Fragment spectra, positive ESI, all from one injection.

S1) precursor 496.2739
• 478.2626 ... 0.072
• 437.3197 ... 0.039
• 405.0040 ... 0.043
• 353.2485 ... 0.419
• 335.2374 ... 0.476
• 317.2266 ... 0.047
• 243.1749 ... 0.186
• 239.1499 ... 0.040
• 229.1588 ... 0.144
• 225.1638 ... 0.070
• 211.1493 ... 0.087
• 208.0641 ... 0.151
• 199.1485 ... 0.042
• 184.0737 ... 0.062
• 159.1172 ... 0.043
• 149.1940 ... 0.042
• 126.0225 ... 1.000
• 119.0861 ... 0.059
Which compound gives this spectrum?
Likely CC(CCC(=O)NCCS(=O)(=O)O)C1CCC2C3C(O)CC4CC(=O)CCC4(C)C3CC(O)C12C or a close isomer (C26H43NO7S, [M+H-H2O]+). Class: Steroids and steroid derivatives. Confidence 0.79. Elutes at 1178 s.
Annotated peaks: 119.0861: C9H11+; 126.0225: C2H8NO3S+; 159.1172: C12H15+; 199.1485: C15H19+; 208.0641: C7H14NO4S+; 211.1493: C16H19+; 225.1638: C17H21+; 229.1588: C16H21O+; 239.1499: C10H23O6+; 243.1749: C17H23O+; 317.2266: C24H29+; 335.2374: C24H31O+; 353.2485: C24H33O2+; 478.2626: C26H40NO5S+ (loss of H2O)
Ranked candidates: CC(CCC(=O)NCCS(=O)(=O)O)C1CCC2C3C(O)CC4CC(=O)CCC4(C)C3CC(O)C12C as [M+H-H2O]+ 0.19; CC(CCC(=O)NCCS(=O)(=O)O)C1CCC2C3CCC4CC(=O)CCC4(C)C3=CC(O)C12C as [M+H]+ (in silico) 0.11; none of these 0.70

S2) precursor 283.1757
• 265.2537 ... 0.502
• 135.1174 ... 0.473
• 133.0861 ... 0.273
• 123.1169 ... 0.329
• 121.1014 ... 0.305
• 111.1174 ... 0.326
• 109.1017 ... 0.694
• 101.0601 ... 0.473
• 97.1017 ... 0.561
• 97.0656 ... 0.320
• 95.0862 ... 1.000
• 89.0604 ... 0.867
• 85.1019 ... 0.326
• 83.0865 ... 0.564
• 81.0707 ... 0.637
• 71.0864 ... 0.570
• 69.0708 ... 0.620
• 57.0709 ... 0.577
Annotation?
C12H27O7+; most likely C12H26O7 as [M+H]+. No structure assigned. Confidence 0.76. Elutes at 1193 s.
Annotated peaks: 57.0709: C4H9+; 69.0708: C5H9+; 71.0864: C5H11+; 81.0707: C6H9+; 83.0865: C6H11+; 85.1019: C6H13+; 89.0604: C4H9O2+; 95.0862: C7H11+; 97.0656: C6H9O+; 97.1017: C7H13+; 101.0601: C5H9O2+; 109.1017: C8H13+; 111.1174: C8H15+; 121.1014: C9H13+; 123.1169: C9H15+; 133.0861: C6H13O3+; 135.1174: C10H15+
Ranked candidates for C12H26O7 [M+H]+: Hexaethylene glycol, OCCOCCOCCOCCOCCOCCO 0.29; none of these 0.71

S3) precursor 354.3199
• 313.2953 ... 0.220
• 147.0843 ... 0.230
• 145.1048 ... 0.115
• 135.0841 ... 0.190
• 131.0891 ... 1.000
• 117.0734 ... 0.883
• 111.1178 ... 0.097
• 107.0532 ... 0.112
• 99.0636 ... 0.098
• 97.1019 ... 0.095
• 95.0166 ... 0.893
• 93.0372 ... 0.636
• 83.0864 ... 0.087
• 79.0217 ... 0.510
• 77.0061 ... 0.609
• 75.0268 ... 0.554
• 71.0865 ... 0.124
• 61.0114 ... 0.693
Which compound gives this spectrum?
Fragments with one fitting formula: 111.1178 C8H15+, 97.1019 C7H13+, 83.0864 C6H11+, 71.0865 C5H11+. Formula: undetermined. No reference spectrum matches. Elutes at 1175 s.

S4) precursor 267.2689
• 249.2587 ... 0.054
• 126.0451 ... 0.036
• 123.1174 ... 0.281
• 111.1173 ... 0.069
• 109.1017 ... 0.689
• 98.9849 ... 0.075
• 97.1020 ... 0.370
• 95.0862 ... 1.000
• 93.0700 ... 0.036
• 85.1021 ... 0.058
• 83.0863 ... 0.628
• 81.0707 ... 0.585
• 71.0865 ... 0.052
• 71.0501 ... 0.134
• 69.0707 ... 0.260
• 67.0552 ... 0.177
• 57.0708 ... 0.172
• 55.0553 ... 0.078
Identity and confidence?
A weak lead: FOH 18:2, C18H34O, [M+H]+. Confidence 0.53. Elutes at 1191 s.
Annotated peaks: 55.0553: C4H7+; 57.0708: C4H9+; 67.0552: C5H7+; 69.0707: C5H9+; 71.0501: C4H7O+; 71.0865: C5H11+; 81.0707: C6H9+; 83.0863: C6H11+; 85.1021: C6H13+; 95.0862: C7H11+; 97.1020: C7H13+; 109.1017: C8H13+; 111.1173: C8H15+; 123.1174: C9H15+; 249.2587: C18H33+ (loss of H2O)

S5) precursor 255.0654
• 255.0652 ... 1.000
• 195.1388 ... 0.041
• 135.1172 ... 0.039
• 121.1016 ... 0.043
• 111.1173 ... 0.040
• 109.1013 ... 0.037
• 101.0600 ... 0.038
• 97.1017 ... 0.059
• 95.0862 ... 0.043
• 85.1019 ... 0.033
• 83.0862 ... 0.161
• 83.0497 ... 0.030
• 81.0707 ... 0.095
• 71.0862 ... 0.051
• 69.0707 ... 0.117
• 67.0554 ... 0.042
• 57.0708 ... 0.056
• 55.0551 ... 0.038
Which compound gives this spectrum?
Fragments with one fitting formula: 101.0600 C5H9O2+, 85.1019 C6H13+, 83.0862 C6H11+, 83.0497 C5H7O+, 81.0707 C6H9+, 71.0862 C5H11+, 69.0707 C5H9+, 57.0708 C4H9+, 55.0551 C4H7+. Formula: undetermined. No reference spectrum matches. Elutes at 1181 s.

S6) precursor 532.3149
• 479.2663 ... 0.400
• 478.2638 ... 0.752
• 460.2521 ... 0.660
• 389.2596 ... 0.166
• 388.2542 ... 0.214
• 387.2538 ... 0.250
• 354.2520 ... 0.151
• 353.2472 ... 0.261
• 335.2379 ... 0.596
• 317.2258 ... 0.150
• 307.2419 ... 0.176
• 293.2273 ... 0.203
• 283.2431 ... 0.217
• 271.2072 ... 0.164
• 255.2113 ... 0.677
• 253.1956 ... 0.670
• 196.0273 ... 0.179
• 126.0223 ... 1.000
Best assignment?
Best ion formula, uncertain: C27H42N5O6+. This spectrum alone may not be enough to confirm it. Confidence 0.62. Elutes at 1183 s.
Annotated peaks: 253.1956: C19H25+; 255.2113: C19H27+; 271.2072: C19H27O+; 283.2431: C21H31+; 293.2273: C22H29+; 335.2379: C24H31O+; 353.2472: C22H31N3O+•; 354.2520: C17H32N5O3+; 387.2538: C24H35O4+; 388.2542: C26H32N2O+•; 389.2596: C26H33N2O+; 479.2663: C27H35N4O4+ (loss of 2 H2O + NH3)
Ranked candidates for C27H41N5O6 [M+H]+: CCC(C)C(NC(=O)CN)C(=O)NC(Cc1ccccc1)C(=O)N1CCCC1C(=O)NC(C(=O)O)C(C)C (in silico) 0.10; none of these 0.90

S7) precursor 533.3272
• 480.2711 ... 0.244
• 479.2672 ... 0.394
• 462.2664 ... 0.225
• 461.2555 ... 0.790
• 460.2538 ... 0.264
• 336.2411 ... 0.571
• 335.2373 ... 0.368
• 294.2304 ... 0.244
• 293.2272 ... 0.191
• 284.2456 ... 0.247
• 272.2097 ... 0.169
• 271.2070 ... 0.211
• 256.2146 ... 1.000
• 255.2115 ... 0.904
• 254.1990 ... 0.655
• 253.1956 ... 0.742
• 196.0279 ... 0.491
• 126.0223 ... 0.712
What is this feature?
Best ion formula, uncertain: C26H49N2O7S+. This spectrum alone may not be enough to confirm it. Confidence 0.55. Elutes at 1156 s.
Annotated peaks: 126.0223: C2H8NO3S+; 196.0279: C5H10NO5S+; 253.1956: C19H25+; 255.2115: C19H27+; 271.2070: C19H27O+; 294.2304: C17H30N2O2+•; 336.2411: C19H32N2O3+•
Ranked candidates for C26H45NO7S [M+NH4]+: taurohyocholic acid, CC(CCC(=O)NCCS(=O)(=O)O)C1CCC2C3C(O)C(O)C4CC(O)CCC4(C)C3CCC12C 0.12; none of these 0.88

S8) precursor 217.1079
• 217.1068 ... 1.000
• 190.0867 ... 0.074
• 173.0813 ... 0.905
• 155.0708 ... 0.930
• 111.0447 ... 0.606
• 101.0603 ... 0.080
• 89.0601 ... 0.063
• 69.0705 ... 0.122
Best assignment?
Tentatively Lactone G (AA-DEG), O=C1CCCCC(=O)OCCOCCO1 (C10H16O5, [M+H]+). Confidence 0.66. Elutes at 1148 s.
Annotated peaks: 69.0705: C5H9+; 89.0601: C4H9O2+; 101.0603: C5H9O2+; 111.0447: C6H7O2+; 155.0708: C8H11O3+ (loss of C2H6O2); 173.0813: C8H13O4+ (loss of C2H4O); 217.1068: precursor
Ranked candidates: Lactone G (AA-DEG), O=C1CCCCC(=O)OCCOCCO1 as [M+H]+ 0.66; bis(2-hydroxyethyl) hexanedioate, O=C(CCCCC(=O)OCCO)OCCO as [M+H-H2O]+ 0.07; 6-[2-(2-hydroxyethoxy)ethoxy]-6-oxohexanoic acid, O=C(O)CCCCC(=O)OCCOCCO as [M+H-H2O]+ 0.06; none of these 0.21

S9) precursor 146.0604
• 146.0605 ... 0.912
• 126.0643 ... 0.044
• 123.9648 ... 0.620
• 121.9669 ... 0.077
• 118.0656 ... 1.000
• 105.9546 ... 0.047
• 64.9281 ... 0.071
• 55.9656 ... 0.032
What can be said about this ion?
Ion formula C9H8NO+; adduct and structure open. This scan alone may not settle the call. Confidence 0.98. Elutes at 1161 s.
Annotated peaks: 118.0656: C8H8N+ (loss of CO); 146.0605: precursor

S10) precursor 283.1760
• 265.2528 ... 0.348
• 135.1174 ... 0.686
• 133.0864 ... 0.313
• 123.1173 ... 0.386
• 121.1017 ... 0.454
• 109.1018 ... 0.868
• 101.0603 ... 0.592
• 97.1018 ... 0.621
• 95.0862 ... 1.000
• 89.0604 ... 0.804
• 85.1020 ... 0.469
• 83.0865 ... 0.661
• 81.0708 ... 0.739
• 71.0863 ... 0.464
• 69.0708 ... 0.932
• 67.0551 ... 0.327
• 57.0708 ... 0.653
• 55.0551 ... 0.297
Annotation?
C12H27O7+; most likely C12H26O7 as [M+H]+. No structure assigned. Confidence 0.76. Elutes at 1177 s.
Annotated peaks: 55.0551: C4H7+; 57.0708: C4H9+; 67.0551: C5H7+; 69.0708: C5H9+; 71.0863: C5H11+; 81.0708: C6H9+; 83.0865: C6H11+; 85.1020: C6H13+; 89.0604: C4H9O2+; 95.0862: C7H11+; 97.1018: C7H13+; 101.0603: C5H9O2+; 109.1018: C8H13+; 121.1017: C9H13+; 123.1173: C9H15+; 133.0864: C6H13O3+; 135.1174: C10H15+
Ranked candidates for C12H26O7 [M+H]+: Hexaethylene glycol, OCCOCCOCCOCCOCCOCCO 0.29; none of these 0.71

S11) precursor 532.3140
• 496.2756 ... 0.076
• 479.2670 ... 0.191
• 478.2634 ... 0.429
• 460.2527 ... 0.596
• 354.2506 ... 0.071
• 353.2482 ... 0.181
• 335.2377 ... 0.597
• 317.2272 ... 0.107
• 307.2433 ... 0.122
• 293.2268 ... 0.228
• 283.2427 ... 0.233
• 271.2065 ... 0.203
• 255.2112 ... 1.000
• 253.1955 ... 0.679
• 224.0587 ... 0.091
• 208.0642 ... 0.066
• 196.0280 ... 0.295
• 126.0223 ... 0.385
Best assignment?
Formula: undetermined. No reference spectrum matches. Elutes at 1166 s.

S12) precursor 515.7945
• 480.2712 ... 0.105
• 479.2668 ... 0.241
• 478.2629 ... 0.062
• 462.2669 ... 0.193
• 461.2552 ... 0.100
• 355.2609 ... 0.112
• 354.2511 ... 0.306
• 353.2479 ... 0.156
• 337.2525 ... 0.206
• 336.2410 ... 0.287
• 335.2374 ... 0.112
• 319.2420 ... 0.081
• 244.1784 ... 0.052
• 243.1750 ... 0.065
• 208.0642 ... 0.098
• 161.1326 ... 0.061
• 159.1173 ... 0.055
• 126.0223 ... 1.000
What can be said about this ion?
Fragments with one fitting formula: 161.1326 C12H17+, 159.1173 C12H15+. Formula: undetermined. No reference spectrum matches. Elutes at 1152 s.

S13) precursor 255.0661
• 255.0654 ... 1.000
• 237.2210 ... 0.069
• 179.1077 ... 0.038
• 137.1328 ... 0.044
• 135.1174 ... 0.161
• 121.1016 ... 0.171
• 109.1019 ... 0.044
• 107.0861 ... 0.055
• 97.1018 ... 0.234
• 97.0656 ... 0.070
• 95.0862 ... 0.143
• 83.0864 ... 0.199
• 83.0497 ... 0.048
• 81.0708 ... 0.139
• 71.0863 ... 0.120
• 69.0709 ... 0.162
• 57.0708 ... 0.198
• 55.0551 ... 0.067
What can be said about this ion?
Fragments with one fitting formula: 97.0656 C6H9O+, 83.0497 C5H7O+, 71.0863 C5H11+, 69.0709 C5H9+, 57.0708 C4H9+, 55.0551 C4H7+. Formula: undetermined. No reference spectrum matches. Elutes at 1149 s.

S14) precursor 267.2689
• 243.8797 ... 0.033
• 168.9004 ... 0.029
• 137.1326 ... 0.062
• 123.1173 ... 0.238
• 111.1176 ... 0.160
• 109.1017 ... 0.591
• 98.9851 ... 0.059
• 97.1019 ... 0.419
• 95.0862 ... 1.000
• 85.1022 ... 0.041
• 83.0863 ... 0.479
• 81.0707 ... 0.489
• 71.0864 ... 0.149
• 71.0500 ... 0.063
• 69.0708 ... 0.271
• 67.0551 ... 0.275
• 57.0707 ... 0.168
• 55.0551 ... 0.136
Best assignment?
A weak lead: FOH 18:2, C18H34O, [M+H]+. Confidence 0.53. Elutes at 1159 s.
Annotated peaks: 55.0551: C4H7+; 57.0707: C4H9+; 67.0551: C5H7+; 69.0708: C5H9+; 71.0500: C4H7O+; 71.0864: C5H11+; 81.0707: C6H9+; 83.0863: C6H11+; 85.1022: C6H13+; 95.0862: C7H11+; 97.1019: C7H13+; 109.1017: C8H13+; 111.1176: C8H15+; 123.1173: C9H15+; 137.1326: C10H17+

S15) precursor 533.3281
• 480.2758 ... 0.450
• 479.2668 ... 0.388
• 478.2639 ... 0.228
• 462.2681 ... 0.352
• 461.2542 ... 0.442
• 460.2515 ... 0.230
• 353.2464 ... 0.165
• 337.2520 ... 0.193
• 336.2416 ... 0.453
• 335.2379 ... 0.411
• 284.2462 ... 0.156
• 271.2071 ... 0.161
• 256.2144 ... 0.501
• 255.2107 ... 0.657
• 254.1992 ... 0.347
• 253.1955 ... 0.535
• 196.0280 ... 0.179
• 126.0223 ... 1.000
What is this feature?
Best ion formula, uncertain: C26H49N2O7S+. This spectrum alone may not be enough to confirm it. Confidence 0.59. Elutes at 1173 s.
Annotated peaks: 126.0223: C2H8NO3S+; 196.0280: C5H10NO5S+; 253.1955: C19H25+; 255.2107: C19H27+; 271.2071: C19H27O+; 336.2416: C19H32N2O3+•; 337.2520: C16H37N2O3S+; 353.2464: C19H33N2O4+; 460.2515: C23H40O7S+•; 462.2681: C26H40NO4S+ (loss of H9NO3)
Ranked candidates for C26H45NO7S [M+NH4]+: taurohyocholic acid, CC(CCC(=O)NCCS(=O)(=O)O)C1CCC2C3C(O)C(O)C4CC(O)CCC4(C)C3CCC12C 0.15; CC(CCC(=O)NCCS(=O)(=O)O)C1CCC2C3(O)CCC4CC(O)CCC4(C)C3CC(O)C12C 0.03; none of these 0.82

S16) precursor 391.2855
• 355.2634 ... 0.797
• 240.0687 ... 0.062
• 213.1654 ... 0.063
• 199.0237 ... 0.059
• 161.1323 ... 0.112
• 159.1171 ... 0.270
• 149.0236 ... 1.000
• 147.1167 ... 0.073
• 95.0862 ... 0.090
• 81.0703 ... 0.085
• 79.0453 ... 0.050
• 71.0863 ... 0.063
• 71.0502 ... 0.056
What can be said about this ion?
C24H39O4+; most likely C24H38O4 as [M+H]+. No structure assigned. Class: Steroids and steroid derivatives. Confidence 0.70. Elutes at 1163 s.
Annotated peaks: 71.0502: C4H7O+; 71.0863: C5H11+; 81.0703: C6H9+; 95.0862: C7H11+; 147.1167: C11H15+; 149.0236: C8H5O3+; 159.1171: C12H15+; 161.1323: C12H17+; 213.1654: C16H21+; 355.2634: C24H35O2+ (loss of 2 H2O)
Ranked candidates for C24H38O4 [M+H]+: 3beta,7beta-Dihydroxychol-5-en-24-oic Acid, CC(CCC(=O)O)C1CCC2C3C(O)C=C4CC(O)CCC4(C)C3CCC12C 0.19; 3beta,6beta-Dihydroxychol-4-en-24-oic Acid, CC(CCC(=O)O)C1CCC2C3CC(O)C4=CC(O)CCC4(C)C3CCC12C 0.15; none of these 0.66

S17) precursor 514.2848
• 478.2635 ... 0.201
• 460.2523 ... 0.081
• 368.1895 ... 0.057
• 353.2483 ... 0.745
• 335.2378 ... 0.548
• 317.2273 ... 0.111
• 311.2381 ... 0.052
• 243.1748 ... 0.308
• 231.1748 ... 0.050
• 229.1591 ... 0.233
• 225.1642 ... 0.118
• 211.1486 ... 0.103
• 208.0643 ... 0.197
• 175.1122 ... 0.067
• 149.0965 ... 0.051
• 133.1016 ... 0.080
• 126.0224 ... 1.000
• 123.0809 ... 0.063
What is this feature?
Likely CC(CCC(=O)NCCS(=O)(=O)O)C1CCC2C3C(O)CC4CC(=O)CCC4(C)C3CC(O)C12C or a close isomer (C26H43NO7S, [M+H]+). Class: Steroids and steroid derivatives. Confidence 0.71. Elutes at 1164 s.
Annotated peaks: 123.0809: C8H11O+; 126.0224: C2H8NO3S+; 133.1016: C10H13+; 149.0965: C10H13O+; 175.1122: C12H15O+; 208.0643: C7H14NO4S+; 211.1486: C16H19+; 225.1642: C17H21+; 229.1591: C16H21O+; 231.1748: C16H23O+; 243.1748: C17H23O+; 311.2381: C22H31O+; 317.2273: C24H29+; 335.2378: C24H31O+; 353.2483: C24H33O2+; 368.1895: C19H30NO4S+; 460.2523: C26H38NO4S+ (loss of 3 H2O); 478.2635: C26H40NO5S+ (loss of 2 H2O)

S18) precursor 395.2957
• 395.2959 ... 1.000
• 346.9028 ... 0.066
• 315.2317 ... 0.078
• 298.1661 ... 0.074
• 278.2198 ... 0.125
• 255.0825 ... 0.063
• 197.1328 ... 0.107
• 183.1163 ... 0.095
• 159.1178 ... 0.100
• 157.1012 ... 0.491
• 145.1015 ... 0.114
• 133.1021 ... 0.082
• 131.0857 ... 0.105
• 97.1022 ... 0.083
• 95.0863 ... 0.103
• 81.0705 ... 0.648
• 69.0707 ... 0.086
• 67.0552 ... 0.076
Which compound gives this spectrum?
Tentative formulas, best first: C27H39O2+ (67% of fragment height). Assuming C27H39O2+: main product ions: 197.1328 C15H17+, 159.1178 C12H15+, 157.1012 C12H13+, 145.1015 C11H13+, 133.1021 C10H13+, 131.0857 C10H11+, 97.1022 C7H13+, 95.0863 C7H11+, 81.0705 C6H9+, 69.0707 C5H9+, 67.0552 C5H7+. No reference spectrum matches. Elutes at 1155 s.

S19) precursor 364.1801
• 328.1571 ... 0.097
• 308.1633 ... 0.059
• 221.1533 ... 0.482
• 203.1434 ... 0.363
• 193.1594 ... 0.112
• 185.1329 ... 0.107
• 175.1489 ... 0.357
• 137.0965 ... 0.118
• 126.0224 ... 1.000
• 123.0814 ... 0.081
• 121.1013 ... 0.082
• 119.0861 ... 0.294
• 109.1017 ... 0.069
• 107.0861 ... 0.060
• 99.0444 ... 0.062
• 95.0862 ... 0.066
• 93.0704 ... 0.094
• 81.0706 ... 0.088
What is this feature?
Best ion formula, uncertain: C16H30NO6S+. Confidence 0.51. Elutes at 1175 s.
Annotated peaks: 81.0706: C6H9+; 93.0704: C7H9+; 95.0862: C7H11+; 99.0444: C5H7O2+; 107.0861: C8H11+; 109.1017: C8H13+; 119.0861: C9H11+; 121.1013: C9H13+; 123.0814: C8H11O+; 126.0224: C2H8NO3S+; 137.0965: C9H13O+; 175.1489: C13H19+; 185.1329: C14H17+; 193.1594: C13H21O+; 203.1434: C14H19O+

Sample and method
Organism: Mus musculus
Mass spectrometer: Q-Exactive
Study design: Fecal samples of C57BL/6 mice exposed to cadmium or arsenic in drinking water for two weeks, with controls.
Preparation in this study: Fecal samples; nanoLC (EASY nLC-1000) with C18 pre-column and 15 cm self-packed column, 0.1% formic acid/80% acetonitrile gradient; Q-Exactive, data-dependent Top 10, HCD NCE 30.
Sample metadata: strain: C57BL/6; time: 2 weeks exposure; material: feces; method: nanoLC Q-Exactive positive DDA; medium: drinking water
Data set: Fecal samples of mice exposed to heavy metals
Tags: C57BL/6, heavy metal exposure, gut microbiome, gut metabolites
